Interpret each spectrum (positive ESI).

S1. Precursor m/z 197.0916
- Peak: 72.937 / 9
- Peak: 87.044 / 7 (C4H7O2+)
- Peak: 113.964 / 72
- Peak: 114.965 / 4
- Peak: 131.974 / 28
- Peak: 132.959 / 4
- Peak: 133.035 / 8
- Peak: 136.076 / 100 (C8H10NO+ (CH3NO2 lost))
- Peak: 151.086 / 9 (C8H11N2O+ (CH2O2 lost))
- Peak: 154.086 / 31 (C8H12NO2+ (HNCO lost))
- Peak: 155.030 / 4
- Peak: 155.974 / 6
- Peak: 156.051 / 8
- Peak: 161.071 / 13 (C9H9N2O+ (2 H2O lost))
- Peak: 162.055 / 20 (C9H8NO2+ (H2O + NH3 lost))
- Peak: 179.082 / 20 (C9H11N2O2+ (H2O lost))
- Peak: 180.065 / 24 (C9H10NO3+ (NH3 lost))
- Peak: 197.092 / 21 (C9H13N2O3+ (precursor))
Annotation: Ion formula probably C9H13N2O3+. May be an in-source fragment. Eluted at 2.6 min.

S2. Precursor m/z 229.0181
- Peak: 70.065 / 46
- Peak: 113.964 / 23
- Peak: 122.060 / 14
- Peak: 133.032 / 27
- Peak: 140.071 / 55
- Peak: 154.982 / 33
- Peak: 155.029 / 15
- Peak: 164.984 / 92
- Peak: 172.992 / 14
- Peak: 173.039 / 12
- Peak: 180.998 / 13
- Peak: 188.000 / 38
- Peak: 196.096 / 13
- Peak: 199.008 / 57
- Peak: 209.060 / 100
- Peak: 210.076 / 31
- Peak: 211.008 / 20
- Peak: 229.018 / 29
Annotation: Likely iron adduct ion: FeC5H17O4S+. A better scan would help confirm this. Eluted at 2.4 min.

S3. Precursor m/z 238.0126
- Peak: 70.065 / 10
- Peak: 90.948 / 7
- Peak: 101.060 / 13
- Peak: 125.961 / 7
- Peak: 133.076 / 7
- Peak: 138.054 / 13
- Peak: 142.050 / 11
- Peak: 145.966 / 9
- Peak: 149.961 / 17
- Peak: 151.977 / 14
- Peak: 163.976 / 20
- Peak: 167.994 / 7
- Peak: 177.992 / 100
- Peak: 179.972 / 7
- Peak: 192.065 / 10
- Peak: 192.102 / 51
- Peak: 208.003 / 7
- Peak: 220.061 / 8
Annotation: Likely iron adduct ion: FeC6H14O6+. A better scan would help confirm this. Eluted at 2.7 min.

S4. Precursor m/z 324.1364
- Peak: 106.065 / 100 (C7H8N+ (piece *C(N)c1ccccc1))
- Peak: 128.053 / 18 (C6H10NS+)
- Peak: 130.068 / 14 (C6H12NS+)
- Peak: 134.060 / 18 (C8H8NO+ (piece *C(=O)C(N)c1ccccc1))
- Peak: 147.092 / 37 (C9H11N2+)
- Peak: 148.076 / 9 (C9H10NO+)
- Peak: 151.087 / 33 (C8H11N2O+ (piece *NC(=O)C(N)c1ccccc1))
- Peak: 160.043 / 50 (C6H10NO2S+ (piece *C1NC(C(=O)O)C(C)(C)S1))
- Peak: 174.058 / 64 (C7H12NO2S+ (piece *CC1NC(C(=O)O)C(C)(C)S1))
- Peak: 175.087 / 77 (C10H11N2O+)
- Peak: 189.069 / 53 (C7H13N2O2S+ (piece *NCC1NC(C(=O)O)C(C)(C)S1))
- Peak: 191.085 / 21 (C7H15N2O2S+ (piece *NCC1NC(C(=O)O)C(C)(C)S1))
- Peak: 216.084 / 11 (C13H14NS+)
- Peak: 261.105 / 22 (C14H17N2OS+ (CH5NO2 lost))
- Peak: 262.090 / 16 (C14H16NO2S+ (CH6N2O lost))
- Peak: 279.116 / 35 (C14H19N2O2S+ (CH3NO lost))
- Peak: 307.111 / 67 (C15H19N2O3S+ (NH3 lost))
- Peak: 324.138 / 28 (C15H22N3O3S+ (precursor))
Annotation: Likely CC1(C)SC(CNC(=O)C(N)c2ccccc2)NC1C(=O)O (C15H21N3O3S, [M+H]+). Class: Carboxylic acids and derivatives. Eluted at 2.7 min.
Candidates for C15H21N3O3S [M+H]+, with the chance of each: CC1(C)SC(CNC(=O)C(N)c2ccccc2)NC1C(=O)O: 0.71 | not listed: 0.29

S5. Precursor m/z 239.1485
- Peak: 84.081 / 3
- Peak: 89.060 / 100 (C4H9O2+)
- Peak: 133.086 / 26 (C6H13O3+)
- Peak: 163.076 / 3
- Peak: 177.992 / 14
- Peak: 178.995 / 4
Annotation: [M+H]+ of C10H22O6; a weak lead is pentaethylene glycol, OCCOCCOCCOCCOCCO or something close to it. A better scan would help confirm this. Eluted at 2.6 min.
Candidates for C10H22O6 [M+H]+, with the chance of each: pentaethylene glycol, OCCOCCOCCOCCOCCO: 0.35 | not listed: 0.65

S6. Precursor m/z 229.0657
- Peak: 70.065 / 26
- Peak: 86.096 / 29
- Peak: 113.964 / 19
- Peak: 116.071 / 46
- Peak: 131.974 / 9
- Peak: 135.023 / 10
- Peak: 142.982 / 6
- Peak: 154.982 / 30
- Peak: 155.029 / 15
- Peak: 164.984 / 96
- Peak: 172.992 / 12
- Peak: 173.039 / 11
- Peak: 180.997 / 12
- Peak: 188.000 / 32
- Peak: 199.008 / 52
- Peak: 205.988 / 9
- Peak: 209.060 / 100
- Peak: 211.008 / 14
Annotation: Losses from the precursor: HF to 209.060. Small ions: 116.071 C5H10NO2+, 86.096 C5H12N+, 70.065 C4H8N+. Commonly read as 86.096 (leucine or isoleucine immonium), 70.065 (proline immonium), though other structures fit. Eluted at 2.5 min.

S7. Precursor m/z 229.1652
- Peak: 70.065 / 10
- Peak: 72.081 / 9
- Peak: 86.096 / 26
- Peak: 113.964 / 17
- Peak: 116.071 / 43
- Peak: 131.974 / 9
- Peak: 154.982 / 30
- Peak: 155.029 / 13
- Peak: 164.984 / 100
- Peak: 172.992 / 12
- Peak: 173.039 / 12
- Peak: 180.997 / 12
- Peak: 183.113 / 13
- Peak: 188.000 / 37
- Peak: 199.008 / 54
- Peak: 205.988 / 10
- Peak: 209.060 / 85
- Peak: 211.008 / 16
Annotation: Ion formula probably C10H21N4O2+. The call may need more than this one scan. Much of the strong signal is not assigned to this ion. Eluted at 2.7 min.

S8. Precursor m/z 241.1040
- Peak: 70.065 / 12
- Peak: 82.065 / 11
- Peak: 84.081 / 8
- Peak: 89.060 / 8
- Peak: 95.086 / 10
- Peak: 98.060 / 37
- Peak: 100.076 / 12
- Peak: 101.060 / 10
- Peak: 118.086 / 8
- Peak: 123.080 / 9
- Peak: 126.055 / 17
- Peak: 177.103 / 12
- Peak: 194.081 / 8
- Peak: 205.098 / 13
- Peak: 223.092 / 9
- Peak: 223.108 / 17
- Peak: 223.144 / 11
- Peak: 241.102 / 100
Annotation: Small ions: 101.060 C5H9O2+, 98.060 C5H8NO+, 95.086 C7H11+, 89.060 C4H9O2+. Commonly read as 89.060 (polyethylene glycol unit), though other structures fit. Eluted at 2.6 min.

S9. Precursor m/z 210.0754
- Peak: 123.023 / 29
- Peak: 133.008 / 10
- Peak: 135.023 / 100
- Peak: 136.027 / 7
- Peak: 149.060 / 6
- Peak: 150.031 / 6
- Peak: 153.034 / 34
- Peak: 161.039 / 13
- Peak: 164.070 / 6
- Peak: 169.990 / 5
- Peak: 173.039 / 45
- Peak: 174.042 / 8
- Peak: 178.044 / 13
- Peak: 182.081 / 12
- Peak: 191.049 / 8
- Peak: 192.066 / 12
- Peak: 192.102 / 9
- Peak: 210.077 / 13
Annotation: Likely calcium adduct ion: CaC5H15N4ONa+. Eluted at 2.6 min.

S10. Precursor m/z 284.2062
- Peak: 70.065 / 7
- Peak: 84.081 / 12
- Peak: 89.060 / 100 (C4H9O2+)
- Peak: 95.086 / 3
- Peak: 101.060 / 7 (C5H9O2+)
- Peak: 118.086 / 20
- Peak: 133.086 / 85 (C6H13O3+)
- Peak: 151.097 / 4
- Peak: 152.056 / 7
- Peak: 167.034 / 8
- Peak: 177.112 / 14
- Peak: 195.123 / 6 (C8H19O5+ (C4H11NO lost))
- Peak: 198.021 / 6
- Peak: 207.044 / 7
- Peak: 238.108 / 6
- Peak: 239.149 / 40 (C10H23O6+ (C2H7N lost))
- Peak: 263.071 / 14
- Peak: 266.102 / 9
Annotation: Ion C12H30NO6+, likely [M+NH4]+ of C12H26O6; structure open. Class: Organooxygen compounds. Eluted at 2.6 min.
Candidates for C12H26O6 [M+NH4]+, with the chance of each: 3,6,9,12,15-Pentaoxaheptadecan-1-ol, CCOCCOCCOCCOCCOCCO: 0.41 | not listed: 0.59

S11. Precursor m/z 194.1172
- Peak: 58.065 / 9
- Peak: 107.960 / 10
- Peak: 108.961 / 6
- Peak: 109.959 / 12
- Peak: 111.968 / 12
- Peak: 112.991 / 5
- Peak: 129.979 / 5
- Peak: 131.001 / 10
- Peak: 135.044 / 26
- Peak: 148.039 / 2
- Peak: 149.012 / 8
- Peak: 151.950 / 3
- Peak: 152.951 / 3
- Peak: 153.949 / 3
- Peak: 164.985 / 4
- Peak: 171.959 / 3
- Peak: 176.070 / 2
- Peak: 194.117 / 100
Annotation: Ion formula probably C11H16NO2+. Eluted at 2.5 min.

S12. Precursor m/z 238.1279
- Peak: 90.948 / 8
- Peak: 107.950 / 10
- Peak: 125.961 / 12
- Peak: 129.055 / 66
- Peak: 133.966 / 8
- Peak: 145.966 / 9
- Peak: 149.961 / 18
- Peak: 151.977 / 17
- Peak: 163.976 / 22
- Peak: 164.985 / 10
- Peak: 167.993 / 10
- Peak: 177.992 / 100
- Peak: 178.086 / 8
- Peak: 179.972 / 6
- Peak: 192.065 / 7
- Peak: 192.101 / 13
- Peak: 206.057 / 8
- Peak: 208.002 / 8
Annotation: Ion formula probably C9H20NO6+. This ion alone may not settle the call. Much of the strong signal is not assigned to this ion. Eluted at 2.4 min.

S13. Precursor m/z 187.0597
- Peak: 69.070 / 13 (C5H9+)
- Peak: 88.022 / 5
- Peak: 95.049 / 11 (C6H7O+ (C2H4O4 lost))
- Peak: 97.065 / 100 (C6H9O+ (C2H2O4 lost))
- Peak: 113.060 / 13 (C6H9O2+ (C2H2O3 lost))
- Peak: 113.964 / 11
- Peak: 116.963 / 8
- Peak: 123.044 / 7 (C7H7O2+ (CH2O2 + H2O lost))
- Peak: 131.974 / 5
- Peak: 134.974 / 5
- Peak: 140.070 / 4
- Peak: 141.055 / 51 (C7H9O3+ (CH2O2 lost))
- Peak: 145.133 / 6
- Peak: 146.974 / 5
- Peak: 163.018 / 8
- Peak: 164.984 / 53
- Peak: 169.050 / 53 (C8H9O4+ (H2O lost))
- Peak: 187.061 / 10 (C8H11O5+ (precursor))
Annotation: Ion formula probably C8H11O5+. Eluted at 2.5 min.
Candidates for C8H10O5 [M+H]+, with the chance of each: Endothall, O=C(O)C1C2CCC(O2)C1C(=O)O: 0.22 | not listed: 0.78

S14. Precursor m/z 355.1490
- Peak: 70.065 / 4 (C4H8N+)
- Peak: 84.081 / 7 (C5H10N+)
- Peak: 122.060 / 10 (C7H8NO+)
- Peak: 150.055 / 34 (C8H8NO2+)
- Peak: 152.071 / 100 (C8H10NO2+)
- Peak: 164.070 / 10 (C9H10NO2+)
- Peak: 168.065 / 8 (C8H10NO3+)
- Peak: 170.081 / 61 (C8H12NO3+)
- Peak: 180.066 / 12 (C9H10NO3+)
- Peak: 182.081 / 5 (C9H12NO3+)
- Peak: 198.076 / 10 (C9H12NO4+)
- Peak: 301.119 / 10 (C16H17N2O4+ (3 H2O lost))
- Peak: 302.101 / 13 (C16H16NO5+ (2 H2O + NH3 lost))
- Peak: 309.181 / 7
- Peak: 319.129 / 8 (C16H19N2O5+ (2 H2O lost))
- Peak: 320.112 / 5 (C16H18NO6+ (H2O + NH3 lost))
- Peak: 337.139 / 5 (C16H21N2O6+ (H2O lost))
- Peak: 355.147 / 6 (C16H23N2O7+ (precursor))
Annotation: Ion C16H23N2O7+, likely [M+H]+ of C16H22N2O7; structure open. Eluted at 2.5 min.

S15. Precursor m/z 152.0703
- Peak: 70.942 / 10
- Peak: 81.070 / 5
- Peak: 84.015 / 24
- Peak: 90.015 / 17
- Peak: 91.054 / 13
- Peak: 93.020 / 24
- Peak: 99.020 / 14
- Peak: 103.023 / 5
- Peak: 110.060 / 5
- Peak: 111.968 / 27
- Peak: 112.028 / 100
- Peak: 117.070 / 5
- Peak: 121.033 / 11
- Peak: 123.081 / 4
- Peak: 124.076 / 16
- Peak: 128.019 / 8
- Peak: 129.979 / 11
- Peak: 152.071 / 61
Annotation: Ion formula probably C8H10NO2+. A better scan would help confirm this. Much of the strong signal is not assigned to this ion. Eluted at 2.5 min.

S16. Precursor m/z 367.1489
- Peak: 84.081 / 18 (C5H10N+)
- Peak: 130.066 / 15 (C9H8N+)
- Peak: 142.050 / 9 (C6H8NO3+)
- Peak: 144.081 / 34 (C10H10N+)
- Peak: 156.081 / 9 (C11H10N+)
- Peak: 168.066 / 9 (C8H10NO3+)
- Peak: 184.076 / 10 (C12H10NO+)
- Peak: 188.071 / 33 (C11H10NO2+)
- Peak: 202.086 / 25 (C12H12NO2+)
- Peak: 229.097 / 45 (C13H13N2O2+)
- Peak: 230.081 / 100 (C13H12NO3+)
- Peak: 247.108 / 17 (C13H15N2O3+)
- Peak: 254.081 / 10 (C15H12NO3+)
- Peak: 258.113 / 27 (C15H16NO3+)
- Peak: 314.100 / 8
- Peak: 332.113 / 28 (C17H18NO6+ (H2O + NH3 lost))
- Peak: 349.138 / 8 (C17H21N2O6+ (H2O lost))
- Peak: 367.145 / 16
Annotation: [M+H]+ of C17H22N2O7; probably 1-beta-D-Glucopyranosyl-L-tryptophan, NC(Cc1cn(C2OC(CO)C(O)C(O)C2O)c2ccccc12)C(=O)O or a near isomer. Eluted at 2.7 min.
Candidates for C17H22N2O7 [M+H]+, with the chance of each: Tryptophan 2-C-mannoside, NC(Cc1c(C2OC(CO)C(O)C(O)C2O)[nH]c2ccccc12)C(=O)O: 0.30 | O=C(O)C1Cc2c([nH]c3ccccc23)C(C(O)C(O)C(O)C(O)CO)N1: 0.12 | 1-beta-D-Glucopyranosyl-L-tryptophan, NC(Cc1cn(C2OC(CO)C(O)C(O)C2O)c2ccccc12)C(=O)O: 0.10 | not listed: 0.48

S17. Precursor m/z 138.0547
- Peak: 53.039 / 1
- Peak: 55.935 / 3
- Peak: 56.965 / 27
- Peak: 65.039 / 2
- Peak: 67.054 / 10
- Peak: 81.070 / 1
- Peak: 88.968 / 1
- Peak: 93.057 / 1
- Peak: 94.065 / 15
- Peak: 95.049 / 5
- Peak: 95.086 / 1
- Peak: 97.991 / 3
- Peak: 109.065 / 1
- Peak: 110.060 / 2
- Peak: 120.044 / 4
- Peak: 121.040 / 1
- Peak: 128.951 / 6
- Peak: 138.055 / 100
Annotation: The ion is C7H8NO2+. Eluted at 2.6 min.

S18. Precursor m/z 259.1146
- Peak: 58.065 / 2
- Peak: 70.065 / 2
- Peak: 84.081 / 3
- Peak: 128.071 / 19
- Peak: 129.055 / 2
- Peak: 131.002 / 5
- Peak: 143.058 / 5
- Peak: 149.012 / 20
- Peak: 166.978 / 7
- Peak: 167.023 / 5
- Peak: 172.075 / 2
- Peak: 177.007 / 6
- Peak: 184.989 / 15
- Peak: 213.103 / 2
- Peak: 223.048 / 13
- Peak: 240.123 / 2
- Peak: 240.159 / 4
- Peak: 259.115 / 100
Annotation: Small ions: 128.071 C6H10NO2+, 58.065 C3H8N+. Eluted at 2.6 min.

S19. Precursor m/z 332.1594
- Peak: 70.065 / 10 (C4H8N+)
- Peak: 82.065 / 4 (C5H8N+)
- Peak: 84.081 / 7 (C5H10N+)
- Peak: 114.055 / 23 (C5H8NO2+)
- Peak: 128.071 / 51 (C6H10NO2+)
- Peak: 130.086 / 12 (C6H12NO2+)
- Peak: 160.076 / 3
- Peak: 173.092 / 3
- Peak: 188.070 / 8 (C11H10NO2+)
- Peak: 198.128 / 4
- Peak: 202.086 / 100 (C12H12NO2+)
- Peak: 219.113 / 9 (C12H15N2O2+)
- Peak: 242.117 / 4 (C15H16NO2+ (C2H6N2O2 lost))
Annotation: Ion C17H22N3O4+, likely [M+H]+ of C17H21N3O4; structure open. Eluted at 2.7 min.

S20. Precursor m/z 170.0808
- Peak: 88.968 / 4
- Peak: 92.050 / 3
- Peak: 110.060 / 4
- Peak: 124.076 / 31 (C7H10NO+ (CH2O2 lost))
- Peak: 128.951 / 17
- Peak: 130.008 / 7
- Peak: 146.961 / 9
- Peak: 146.974 / 13
- Peak: 148.018 / 8
- Peak: 152.071 / 100 (C8H10NO2+ (H2O lost))
- Peak: 164.985 / 3
Annotation: Ion C8H12NO3+, likely [M+H]+ of C8H11NO3; structure open. Eluted at 2.6 min.

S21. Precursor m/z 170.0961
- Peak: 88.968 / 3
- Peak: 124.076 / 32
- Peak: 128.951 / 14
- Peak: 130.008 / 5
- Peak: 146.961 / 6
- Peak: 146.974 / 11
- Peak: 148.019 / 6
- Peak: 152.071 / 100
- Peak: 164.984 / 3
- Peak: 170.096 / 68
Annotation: Ion formula probably C12H12N+. Much of the strong signal is not assigned to this ion. Eluted at 2.6 min.

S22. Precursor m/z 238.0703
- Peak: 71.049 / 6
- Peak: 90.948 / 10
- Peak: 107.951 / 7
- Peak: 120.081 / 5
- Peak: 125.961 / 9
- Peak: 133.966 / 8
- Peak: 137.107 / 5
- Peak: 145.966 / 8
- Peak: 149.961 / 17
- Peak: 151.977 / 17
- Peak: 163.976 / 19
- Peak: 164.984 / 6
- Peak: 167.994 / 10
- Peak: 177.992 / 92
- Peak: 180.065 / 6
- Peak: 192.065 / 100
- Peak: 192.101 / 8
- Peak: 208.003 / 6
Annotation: Ion C11H12NO5+, likely [M+H]+ of C11H11NO5; structure open. Eluted at 2.6 min.

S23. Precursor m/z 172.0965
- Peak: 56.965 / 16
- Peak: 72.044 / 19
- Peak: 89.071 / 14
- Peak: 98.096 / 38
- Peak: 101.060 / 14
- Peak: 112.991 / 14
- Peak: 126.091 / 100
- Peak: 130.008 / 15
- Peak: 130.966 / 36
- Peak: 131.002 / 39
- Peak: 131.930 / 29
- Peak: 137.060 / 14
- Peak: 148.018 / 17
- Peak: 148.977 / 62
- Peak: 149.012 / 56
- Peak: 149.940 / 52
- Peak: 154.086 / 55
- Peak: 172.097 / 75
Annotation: The ion is C8H14NO3+. A better scan would help confirm this. Much of the strong signal is not assigned to this ion. Eluted at 2.5 min.

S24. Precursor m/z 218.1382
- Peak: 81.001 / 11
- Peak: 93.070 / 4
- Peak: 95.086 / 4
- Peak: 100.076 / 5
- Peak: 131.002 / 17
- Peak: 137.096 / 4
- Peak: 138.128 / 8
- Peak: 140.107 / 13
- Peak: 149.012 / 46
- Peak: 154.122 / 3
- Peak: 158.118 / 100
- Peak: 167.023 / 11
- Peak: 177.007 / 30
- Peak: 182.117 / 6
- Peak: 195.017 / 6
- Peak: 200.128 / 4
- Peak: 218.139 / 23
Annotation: Ion formula probably C10H20NO4+. Eluted at 2.6 min.

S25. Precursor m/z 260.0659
- Peak: 84.081 / 6
- Peak: 86.096 / 4
- Peak: 112.076 / 7
- Peak: 123.044 / 5 (C7H7O2+)
- Peak: 130.086 / 34
- Peak: 149.013 / 6
- Peak: 149.060 / 8 (C9H9O2+)
- Peak: 168.102 / 7
- Peak: 196.097 / 3
- Peak: 198.067 / 6 (C11H8N3O+ (CH2O3 lost))
- Peak: 214.061 / 10 (C11H8N3O2+ (CH2O2 lost))
- Peak: 214.107 / 5
- Peak: 223.049 / 3
- Peak: 232.072 / 100 (C11H10N3O3+ (CO lost))
- Peak: 242.056 / 5 (C12H8N3O3+ (H2O lost))
- Peak: 260.066 / 88 (C12H10N3O4+ (precursor))
Annotation: Ion formula probably C12H10N3O4+. Eluted at 2.6 min.

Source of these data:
Species: Equus quagga boehmi
MS platform: Q Exactive
Material: feces
Method: LC-MS/MS, Q Exactive, DDA
Extract: 50% methanol
Data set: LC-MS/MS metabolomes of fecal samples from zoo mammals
